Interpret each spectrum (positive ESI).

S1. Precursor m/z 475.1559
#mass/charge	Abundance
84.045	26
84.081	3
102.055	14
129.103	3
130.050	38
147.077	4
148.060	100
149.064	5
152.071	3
Tentative formulas, best first: C19H27N2O12+, score 0.73. The first would be C19H26N2O12 as [M+H]+. Under C19H27N2O12+: fragment formulas: 148.060 C5H10NO4+, 130.050 C5H8NO3+, 102.055 C4H8NO2+, 84.045 C4H6NO+. Retention time: 0.5 min.

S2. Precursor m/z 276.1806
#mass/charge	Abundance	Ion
84.045	66	C4H6NO+
85.029	35	C4H5O2+
95.050	19	C6H7O+
98.985	77
102.055	33	C4H8NO2+
103.022	18
109.029	61	C6H5O2+
127.039	91	C6H7O3+
130.050	100	C5H8NO3+
132.012	20
147.077	23
148.060	77	C5H10NO4+
153.091	18
258.079	33
Tentative composition C13H26NO5+. Confidence 0.69. Retention time: 0.5 min.

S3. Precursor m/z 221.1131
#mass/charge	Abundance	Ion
58.066	18	C3H8N+
60.045	16	C2H6NO+
61.040	16
70.066	33	C4H8N+
84.045	25	C4H6NO+
86.061	26	C4H8NO+
88.022	32
88.040	55	C3H6NO2+
97.065	17	C6H9O+
130.050	59	C5H8NO3+ (loss of C3H9NO2)
134.027	100
162.058	21
175.087	23
203.081	18
Likely formula C8H16N2O5 ([M+H]+, ion C8H17N2O5+). A better scan would help confirm this. Confidence 0.75. Retention time: 0.4 min.

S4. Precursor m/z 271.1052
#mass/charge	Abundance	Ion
70.066	19	C4H8N+
84.081	100	C5H10N+
116.071	23	C5H10NO2+
129.103	15	C6H13N2O+
140.017	38
157.990	46
173.129	38	C8H17N2O2+ (loss of C2H3KO2)
174.900	10
182.027	25
185.985	12
188.023	13	C9H9KO2+•
203.996	17
217.975	19
271.105	13	C10H20KN2O4+ (precursor)
Tentative composition C10H20KN2O4+. This ion alone may not settle the call. Confidence 0.70. Retention time: 0.7 min.

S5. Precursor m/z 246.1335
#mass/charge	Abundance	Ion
70.066	25	C4H8N+
86.097	44	C5H12N+
100.076	32	C5H10NO+
123.092	15
124.076	37	C7H10NO+
131.058	23
133.032	15
152.082	21
176.118	25
182.118	20	C10H16NO2+ (loss of CH2O2 + H2O)
183.113	100
200.128	75	C10H18NO3+ (loss of CH2O2)
228.123	29	C11H18NO4+ (loss of H2O)
246.134	29	C11H20NO5+ (precursor)
Tentative composition C11H20NO5+. Confidence 0.84. Retention time: 0.4 min.

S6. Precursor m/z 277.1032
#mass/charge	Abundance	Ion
84.045	52	C4H6NO+
84.081	12	C5H10N+
85.029	16	C4H5O2+
95.050	13	C6H7O+
98.985	63
102.055	17	C4H8NO2+
103.022	91
109.029	51	C6H5O2+
127.039	100	C6H7O3+
130.050	57	C5H8NO3+
132.012	11
148.043	11
148.061	49	C5H10NO4+
225.016	12
[M+H]+ of C10H16N2O7; best candidate, uncertain: .gamma.-Glutamyl-L-glutamic Acid, NC(CCC(=O)NC(CCC(=O)O)C(=O)O)C(=O)O. Likely class: Carboxylic acids and derivatives. Confidence 0.51. Retention time: 0.6 min.
Candidates for C10H16N2O7 [M+H]+, with the chance of each: 51% .gamma.-Glutamyl-L-glutamic Acid, NC(CCC(=O)NC(CCC(=O)O)C(=O)O)C(=O)O; 6% Glu-glu, NC(CCC(=O)O)C(=O)NC(CCC(=O)O)C(=O)O; 43% not listed

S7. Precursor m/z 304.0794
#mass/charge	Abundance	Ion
70.066	64	C4H8N+
72.081	23	C4H10N+
84.045	36	C4H6NO+
84.081	15	C5H10N+
88.040	60	C3H6NO2+
102.055	20	C4H8NO2+
122.060	30	C7H8NO+
130.050	100	C5H8NO3+
134.045	48	C4H8NO4+
147.076	44
148.060	47	C5H10NO4+
158.045	28	C6H8NO4+
176.055	15	C6H10NO5+
220.037	89	C9H11KNO3+ (loss of CH8O4)
Likely formula C10H19NO7 ([M+K]+, ion C10H19KNO7+). This ion alone may not settle the call. Confidence 0.85. Retention time: 0.3 min.

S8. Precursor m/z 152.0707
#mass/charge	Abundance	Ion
59.050	33	C3H7O+ (loss of C5H3NO)
95.050	5	C6H7O+ (loss of C2H3NO)
100.025	5
110.035	7
110.060	85	C6H8NO+ (loss of C2H2O)
111.044	5	C6H7O2+ (loss of C2H3N)
111.969	5
122.097	5
128.019	9
129.020	4
130.017	7
130.982	5
134.060	5	C8H8NO+ (loss of H2O)
152.071	100	C8H10NO2+ (precursor)
[M+H]+ of C8H9NO2; probably Acetaminophen, CC(=O)Nc1ccc(O)cc1 or a near isomer. Likely class: Phenols. Confidence 0.84. Retention time: 0.5 min.
Candidates for C8H9NO2 [M+H]+, with the chance of each: 45% Acetaminophen, CC(=O)Nc1ccc(O)cc1; 55% not listed

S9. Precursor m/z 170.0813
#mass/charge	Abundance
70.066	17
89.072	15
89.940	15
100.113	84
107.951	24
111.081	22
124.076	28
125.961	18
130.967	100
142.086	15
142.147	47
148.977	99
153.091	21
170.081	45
Composition C8H12NO3+; not identified further. A better scan would help confirm this. Much of the strong signal is not assigned to this ion. Retention time: 0.7 min.

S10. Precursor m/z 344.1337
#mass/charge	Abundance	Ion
70.066	18	C4H8N+
116.071	18	C5H10NO2+
123.044	14	C7H7O2+
136.076	33	C8H10NO+
148.076	32	C9H10NO+
165.055	31	C9H9O3+
182.081	32	C9H12NO3+
194.081	16	C10H12NO3+
260.092	21	C14H14NO4+ (loss of CH8O4)
280.118	46	C14H18NO5+ (loss of CH2O2 + H2O)
308.113	75
309.116	16
326.123	100
327.127	19
Composition C15H22NO8+; not identified further. Likely class: Carboxylic acids and derivatives. Confidence 1.00. Retention time: 0.3 min.

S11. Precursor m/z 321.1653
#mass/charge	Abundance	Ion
84.045	29	C4H6NO+
86.097	95	C5H12N+
102.055	8	C4H8NO2+
130.050	51	C5H8NO3+
132.102	100	C6H14NO2+
133.105	9
148.060	10	C5H10NO4+
172.061	13	C7H10NO4+
176.038	8
190.071	13	C7H12NO5+
194.045	17
212.055	20
240.050	10
258.061	10
Tentative composition C13H25N2O7+. This ion alone may not settle the call. Confidence 0.67. Retention time: 0.4 min.

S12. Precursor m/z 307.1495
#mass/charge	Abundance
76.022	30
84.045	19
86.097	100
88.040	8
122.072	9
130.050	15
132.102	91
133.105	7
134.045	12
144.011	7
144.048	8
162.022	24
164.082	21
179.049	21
Low-mass fragments fit 164.082 C8H10N3O+, 132.102 C6H14NO2+, 130.050 C5H8NO3+, 122.072 C6H8N3+, 88.040 C3H6NO2+, 86.097 C5H12N+, 84.045 C4H6NO+. Commonly read as 86.097 (leucine or isoleucine immonium), 84.045 (glutamate or glutamine fragment), though other structures fit. Retention time: 0.4 min.

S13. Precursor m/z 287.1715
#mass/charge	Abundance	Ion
70.066	24	C4H8N+
72.081	23	C4H10N+
85.029	5	C4H5O2+
86.097	51	C5H12N+
112.051	66	C4H6N3O+
113.054	12
113.060	11	C6H9O2+
154.061	100	C6H8N3O2+
155.064	31
175.119	7	C6H15N4O2+
183.149	6	C10H19N2O+
185.165	26	C10H21N2O+
213.160	10	C11H21N2O2+ (loss of CH2N2O2)
287.171	23	C12H23N4O4+ (precursor)
Likely formula C12H22N4O4 ([M+H]+, ion C12H23N4O4+). Likely class: Carboxylic acids and derivatives. Confidence 0.88. Retention time: 0.5 min.

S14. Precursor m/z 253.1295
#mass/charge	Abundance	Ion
70.066	34	C4H8N+
91.887	12
120.081	17	C8H10N+
122.096	34	C8H12N+
164.119	13	C9H14N3+ (loss of C2H3NO3)
165.102	18	C9H13N2O+ (loss of C2H4N2O2)
166.086	22	C9H12NO2+ (loss of C2H5N3O)
170.012	12
188.023	12
213.923	13
229.928	13
229.951	14
236.103	14
253.130	100	C11H17N4O3+ (precursor)
Likely formula C11H16N4O3 ([M+H]+, ion C11H17N4O3+). Confidence 0.71. Retention time: 0.7 min.

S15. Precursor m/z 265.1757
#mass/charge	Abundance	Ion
70.066	6	C4H8N+
72.045	5	C3H6NO+
84.082	8	C5H10N+
90.056	65	C3H8NO2+
116.035	9	C4H6NO3+
122.072	4
132.011	5
136.112	7	C9H14N+
184.097	11	C9H14NO3+ (loss of C2H11NO2)
202.107	33	C9H16NO4+ (loss of C2H9NO)
203.111	7
220.118	100	C9H18NO5+ (loss of C2H7N)
221.122	18
248.114	9
Likely formula C11H21NO5 ([M+NH4]+, ion C11H25N2O5+). Likely class: Carboxylic acids and derivatives. Confidence 0.72. Retention time: 0.6 min.

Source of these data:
Organism or sample type: Homo sapiens
Mass spectrometer: Q Exactive
Study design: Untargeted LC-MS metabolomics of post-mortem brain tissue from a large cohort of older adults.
Material: brain tissue
Study: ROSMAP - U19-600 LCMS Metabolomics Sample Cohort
Keywords: brain
Accession: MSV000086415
